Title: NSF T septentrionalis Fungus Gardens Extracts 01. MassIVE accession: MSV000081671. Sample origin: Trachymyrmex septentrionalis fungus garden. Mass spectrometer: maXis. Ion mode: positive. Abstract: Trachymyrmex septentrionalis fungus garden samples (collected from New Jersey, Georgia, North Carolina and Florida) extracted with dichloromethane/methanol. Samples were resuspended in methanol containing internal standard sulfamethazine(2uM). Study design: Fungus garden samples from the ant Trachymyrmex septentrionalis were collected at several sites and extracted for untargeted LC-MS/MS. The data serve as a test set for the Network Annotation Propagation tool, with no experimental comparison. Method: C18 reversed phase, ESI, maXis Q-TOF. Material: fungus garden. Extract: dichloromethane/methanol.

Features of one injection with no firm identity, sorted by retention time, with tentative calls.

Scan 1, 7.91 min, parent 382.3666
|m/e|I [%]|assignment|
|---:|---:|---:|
|198.220|4||
|226.129|5||
|247.238|5||
|282.278|23|C18H36NO+|
|283.274|4||
|364.356|100|C24H46NO+ loss of H2O|
|365.359|31||
|366.366|7||
Annotation: Likely formula C24H47NO2 ([M+H]+, ion C24H48NO2+).

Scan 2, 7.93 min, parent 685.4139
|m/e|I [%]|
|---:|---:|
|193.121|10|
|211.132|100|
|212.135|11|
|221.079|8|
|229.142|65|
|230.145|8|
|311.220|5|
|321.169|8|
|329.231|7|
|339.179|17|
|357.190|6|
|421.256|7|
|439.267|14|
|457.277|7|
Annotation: Tentative composition C36H61O12+. This ion alone may not settle the call.

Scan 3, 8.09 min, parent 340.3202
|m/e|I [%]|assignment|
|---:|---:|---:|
|322.309|100|C21H40NO+ loss of H2O|
|323.298|35||
|324.298|10||
|340.319|7|C21H42NO2+ precursor|
Annotation: Likely formula C21H41NO2 ([M+H]+, ion C21H42NO2+).
Candidates for C21H41NO2 [M+H]+, with the chance of each: 0.11 12-hydroxy-N-propyloctadec-9-enamide, CCCCCCC(O)CC=CCCCCCCCC(=O)NCCC | 0.03 N-(3-hydroxypropyl)octadec-9-enamide, CCCCCCCCC=CCCCCCCCC(=O)NCCCO | 0.86 none of these

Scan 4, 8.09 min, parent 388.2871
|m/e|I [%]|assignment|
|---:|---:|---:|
|182.036|5||
|202.122|8||
|214.157|4||
|219.179|5||
|221.227|6|C16H29+|
|247.132|5||
|252.108|8||
|261.194|4||
|264.262|5||
|267.243|5||
|276.137|7||
|292.072|5||
|294.273|37||
|294.313|27||
|295.282|9||
|295.337|8||
|313.143|7||
|340.284|100|C20H38NO3+ loss of CH4S|
|341.289|26||
|343.194|4||
|371.163|5||
Annotation: Tentatively Met-C16:0, CCCCCCCCCCCCCCCC(=O)NC(CCSC)C(=O)O or a related isomer (C21H41NO3S, [M+H]+). Likely class: Carboxylic acids and derivatives.
Candidates for C21H41NO3S [M+H]+, with the chance of each: 0.14 2-(octadecanoylamino)-3-sulfanylpropanoic acid, CCCCCCCCCCCCCCCCCC(=O)NC(CS)C(=O)O | 0.07 Met-C16:0, CCCCCCCCCCCCCCCC(=O)NC(CCSC)C(=O)O | 0.79 none of these

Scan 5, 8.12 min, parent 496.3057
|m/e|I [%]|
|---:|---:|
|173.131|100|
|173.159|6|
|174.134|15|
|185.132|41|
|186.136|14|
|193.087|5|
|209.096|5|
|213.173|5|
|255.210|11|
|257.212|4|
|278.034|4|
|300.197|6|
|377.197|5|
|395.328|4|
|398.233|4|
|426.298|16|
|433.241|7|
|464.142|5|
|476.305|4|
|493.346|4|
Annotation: Tentative composition C30H42NO5+.

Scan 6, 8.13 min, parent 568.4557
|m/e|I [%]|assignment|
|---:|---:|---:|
|283.263|6|C18H35O2+|
|311.295|28|C20H39O2+|
|312.296|6||
|328.317|5||
|368.352|100|C23H46NO2+|
|369.355|28||
|394.365|6||
|568.458|8|C33H62NO6+ precursor|
Annotation: Likely formula C33H61NO6 ([M+H]+, ion C33H62NO6+).
Candidates for C33H61NO6 [M+H]+, with the chance of each: 0.21 CCCCCCCCCCCCCCCCCC(=O)OCCN1C(C)(C)CC(OC(=O)CCC(=O)O)CC1(C)C (in silico) | 0.79 none of these

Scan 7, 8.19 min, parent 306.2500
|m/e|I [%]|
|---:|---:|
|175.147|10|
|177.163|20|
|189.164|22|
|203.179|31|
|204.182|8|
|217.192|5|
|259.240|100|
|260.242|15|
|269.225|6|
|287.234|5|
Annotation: Ion formula C20H33O2+; adduct and structure open. The selected precursor is its M+1 isotope peak.

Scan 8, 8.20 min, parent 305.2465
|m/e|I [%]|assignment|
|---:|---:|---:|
|175.147|13||
|177.163|12|C13H21+|
|189.163|18|C14H21+|
|190.167|4||
|203.178|36||
|204.182|5||
|259.242|100|C19H31+ loss of CH2O2|
|260.244|25||
|269.225|7|C20H29+ loss of 2 H2O|
|287.235|7||
|305.245|5|C20H33O2+ precursor|
Annotation: Likely formula C20H32O2 ([M+H]+, ion C20H33O2+). A better scan would help confirm this.
Candidates for C20H32O2 [M+H]+, with the chance of each: 0.16 8(14)-Abietenic acid, CC(C)C1C=C2CCC3C(C)(C(=O)O)CCCC3(C)C2CC1 | 0.04 CCC1(C)C=C2CCC3C(C)(C(=O)O)CCCC3(C)C2CC1 | 0.04 8-Abietenic acid, CC(C)C1CCC2=C(CCC3C(C)(C(=O)O)CCCC23C)C1 | 0.76 none of these

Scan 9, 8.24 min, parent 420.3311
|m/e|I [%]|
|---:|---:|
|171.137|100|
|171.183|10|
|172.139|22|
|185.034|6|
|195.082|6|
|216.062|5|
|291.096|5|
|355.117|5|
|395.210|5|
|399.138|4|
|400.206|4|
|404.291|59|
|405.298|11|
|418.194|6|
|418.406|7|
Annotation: Tentative composition C22H46NO6+. A better scan would help confirm this. Some main peaks are unassigned, so the spectrum may be mixed.

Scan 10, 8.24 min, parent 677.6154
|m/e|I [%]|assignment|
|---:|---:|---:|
|243.271|5||
|267.125|6||
|282.307|9||
|299.341|27|C19H43N2+|
|300.339|6||
|347.292|5|C21H40NaO2+|
|350.304|100||
|351.296|14|C19H40N2NaO2+|
|359.215|5||
|375.180|4||
|382.311|49||
|384.318|4||
|393.205|6||
|404.283|5||
|523.466|9||
|524.471|5||
|586.331|4||
Annotation: Tentative composition C40H82N2NaO4+. This ion alone may not settle the call.

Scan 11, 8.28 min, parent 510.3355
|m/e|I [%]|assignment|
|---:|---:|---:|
|191.141|46||
|192.146|7||
|217.160|9||
|239.142|100|C17H19O+|
|240.146|20||
|265.159|8|C19H21O+|
|281.151|11||
|295.205|55|C21H27O+|
|296.207|16||
|337.209|5||
|343.205|44|C25H27O+|
|344.205|11||
|359.197|6||
Annotation: Likely formula C35H40O2 ([M+NH4]+, ion C35H44NO2+). A better scan would help confirm this.

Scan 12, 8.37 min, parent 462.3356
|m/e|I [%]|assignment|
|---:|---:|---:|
|191.143|100|C13H19O+|
|192.144|9||
|217.158|8|C15H21O+|
|231.176|5||
|239.143|87|C17H19O+|
|240.146|19||
|247.206|32|C17H27O+|
|292.082|7||
|295.203|46||
|296.202|4|C20H26NO+|
|299.040|11||
|311.197|16||
|386.311|4||
|404.312|6||
Annotation: Likely formula C31H40O2 ([M+NH4]+, ion C31H44NO2+).

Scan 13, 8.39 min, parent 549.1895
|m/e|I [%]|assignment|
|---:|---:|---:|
|167.993|18|C7H6NS2+|
|184.042|16|C8H10NO2S+|
|185.044|5||
|206.007|5||
|210.066|7||
|224.022|7||
|228.069|81|C10H14NO3S+|
|377.044|47|C17H17N2O2S3+|
|378.045|11||
|382.208|5||
|395.055|100|C17H19N2O3S3+|
|396.058|15||
|397.059|13|C18H21O4S3+|
Annotation: Tentative composition C27H37N2O4S3+.

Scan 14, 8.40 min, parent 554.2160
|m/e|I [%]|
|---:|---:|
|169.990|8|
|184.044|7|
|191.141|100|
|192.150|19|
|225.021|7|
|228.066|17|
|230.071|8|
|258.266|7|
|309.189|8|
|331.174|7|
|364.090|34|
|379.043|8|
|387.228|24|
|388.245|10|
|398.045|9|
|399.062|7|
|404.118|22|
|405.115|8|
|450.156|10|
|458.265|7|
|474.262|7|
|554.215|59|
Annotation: Formula candidates: C25H36N3O9S+ (score 0.08, explains 88%). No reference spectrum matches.

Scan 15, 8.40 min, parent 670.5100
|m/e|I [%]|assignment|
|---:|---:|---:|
|283.263|100|C18H35O2+|
|284.263|15||
|299.345|7||
|311.292|35||
|392.309|4||
|440.282|5||
|527.348|5||
Annotation: Tentatively CCCCCCCCCCCCCCCC(=O)OCCOCCOCCOCCOCCOCCOCCOCCOCCO or a related isomer (C34H68O11, [M+NH4]+). Likely class: Fatty Acyls. A better scan would help confirm this.
Candidates for C34H68O11 [M+NH4]+, with the chance of each: 0.65 CCCCCCCCCCCCCCCC(=O)OCCOCCOCCOCCOCCOCCOCCOCCOCCO | 0.35 none of these

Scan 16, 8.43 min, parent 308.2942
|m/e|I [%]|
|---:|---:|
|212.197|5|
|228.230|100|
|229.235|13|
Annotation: Tentative composition C20H38NO+. A better scan would help confirm this.

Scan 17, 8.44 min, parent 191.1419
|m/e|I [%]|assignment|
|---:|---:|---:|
|175.112|36|C12H15O+ loss of CH4|
|175.149|16||
|191.142|100|C13H19O+ precursor|
Annotation: Ion formula C13H19O+; adduct and structure open. A better scan would help confirm this.
Candidates for C13H18O [M+H]+, with the chance of each: 0.21 1-(4-pentylphenyl)ethanone, CCCCCc1ccc(C(C)=O)cc1 | 0.79 none of these

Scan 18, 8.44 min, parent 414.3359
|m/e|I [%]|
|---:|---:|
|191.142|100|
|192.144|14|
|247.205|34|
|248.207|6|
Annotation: Tentative composition C27H44NO2+. A better scan would help confirm this.

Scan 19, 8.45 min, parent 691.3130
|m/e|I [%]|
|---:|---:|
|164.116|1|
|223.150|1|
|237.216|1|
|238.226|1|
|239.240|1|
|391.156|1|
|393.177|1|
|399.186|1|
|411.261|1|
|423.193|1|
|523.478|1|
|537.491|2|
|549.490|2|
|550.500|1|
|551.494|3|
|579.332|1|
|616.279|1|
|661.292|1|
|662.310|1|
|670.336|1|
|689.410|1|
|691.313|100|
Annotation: Tentative composition C34H54NaO9P2+. This ion alone may not settle the call.

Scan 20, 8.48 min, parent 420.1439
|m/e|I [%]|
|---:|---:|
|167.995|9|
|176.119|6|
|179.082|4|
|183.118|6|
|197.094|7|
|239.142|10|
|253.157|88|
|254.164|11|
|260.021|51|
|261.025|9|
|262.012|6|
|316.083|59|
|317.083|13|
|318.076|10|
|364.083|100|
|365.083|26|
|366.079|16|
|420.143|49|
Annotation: Formula candidates: C19H27NNaO6S+ (score 0.09, explains 82%). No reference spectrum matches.

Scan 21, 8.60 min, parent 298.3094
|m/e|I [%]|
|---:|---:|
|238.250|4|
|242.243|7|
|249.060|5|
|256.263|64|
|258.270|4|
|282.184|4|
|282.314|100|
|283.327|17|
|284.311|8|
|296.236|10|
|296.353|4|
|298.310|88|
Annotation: Tentative composition C19H40NO+.

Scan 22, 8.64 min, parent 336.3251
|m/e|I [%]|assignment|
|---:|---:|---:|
|177.183|2||
|181.158|2|C12H21O+|
|195.174|5|C13H23O+|
|196.161|2||
|210.182|3||
|212.201|1|C13H26NO+|
|212.234|8||
|219.209|16||
|220.212|3||
|224.194|2||
|236.235|6||
|237.221|11|C16H29O+ loss of C6H13N|
|238.219|6||
|252.231|2|C16H30NO+ loss of C6H12|
|254.247|34|C16H32NO+ loss of C6H10|
|255.248|6||
|255.282|2||
|294.294|1||
|336.325|100|C22H42NO+ precursor|
Annotation: Ion formula C22H42NO+; adduct and structure open. A better scan would help confirm this.
